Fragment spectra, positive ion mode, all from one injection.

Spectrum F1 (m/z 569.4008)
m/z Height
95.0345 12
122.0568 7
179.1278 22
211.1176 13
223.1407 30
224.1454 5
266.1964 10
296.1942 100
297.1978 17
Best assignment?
Tentative composition C26H54N6NaO6+. (p = 0.76). tR 9.7 min.
Peak assignments: 296.1942 C13H27N3NaO3+; 211.1176 C8H19O6+; 179.1278 C8H19O4+

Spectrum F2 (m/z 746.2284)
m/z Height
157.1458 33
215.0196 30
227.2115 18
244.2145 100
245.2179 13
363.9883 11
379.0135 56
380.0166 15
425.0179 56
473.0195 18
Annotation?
No confident formula. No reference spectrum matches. tR 9.7 min.

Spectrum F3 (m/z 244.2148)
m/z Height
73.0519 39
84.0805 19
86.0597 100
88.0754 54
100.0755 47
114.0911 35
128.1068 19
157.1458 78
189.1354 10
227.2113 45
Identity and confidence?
No confident formula. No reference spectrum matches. tR 9.7 min.

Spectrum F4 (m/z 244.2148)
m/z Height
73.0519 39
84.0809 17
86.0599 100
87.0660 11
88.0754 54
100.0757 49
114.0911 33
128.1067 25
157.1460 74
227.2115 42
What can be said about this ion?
No confident formula. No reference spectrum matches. tR 9.8 min.

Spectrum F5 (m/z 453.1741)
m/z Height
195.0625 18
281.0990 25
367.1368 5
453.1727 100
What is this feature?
Tentatively CC1CC(=O)OC(C)CC(=O)OC(C)CC(=O)OC(C)CC(=O)OC(C)CC(=O)O1 (C20H30O10, [M+Na]+). (p = 0.51). tR 9.8 min.
Possible structures for C20H30O10 [M+Na]+ (probability): 0.51 CC1CC(=O)OC(C)CC(=O)OC(C)CC(=O)OC(C)CC(=O)OC(C)CC(=O)O1; 0.04 CCC1OC(=O)C(CC)OC(=O)C(CC)OC(=O)C(CC)OC(=O)C(CC)OC1=O; 0.45 something else
Peak assignments: 453.1727 precursor; 281.0990 C12H18NaO6+; 195.0625 C8H12NaO4+

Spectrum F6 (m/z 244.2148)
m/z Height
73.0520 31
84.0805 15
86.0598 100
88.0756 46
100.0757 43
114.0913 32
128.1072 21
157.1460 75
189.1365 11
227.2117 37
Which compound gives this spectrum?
No confident formula. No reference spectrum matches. tR 9.8 min.

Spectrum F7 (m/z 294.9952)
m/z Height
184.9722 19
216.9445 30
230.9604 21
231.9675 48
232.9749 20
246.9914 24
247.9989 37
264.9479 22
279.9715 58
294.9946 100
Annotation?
Likely inorganic or metal-containing ion. (p = 0.80). tR 9.8 min.

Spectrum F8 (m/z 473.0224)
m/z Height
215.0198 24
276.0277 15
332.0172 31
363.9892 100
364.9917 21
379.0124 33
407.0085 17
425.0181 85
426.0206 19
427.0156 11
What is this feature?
Probably not a sample metabolite as such: iron adduct ion, FeC14H20NO12Na+. (p = 0.61). tR 9.8 min.

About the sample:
Sample origin: Burkholderia
Mass spectrometer: impact
Sample metadata: genotype: hmgA variant; strain: Burkholderia cenocepacia K56-2; extract: ethyl acetate; medium: LB
Dataset: Burkholderia trimethoprim LB
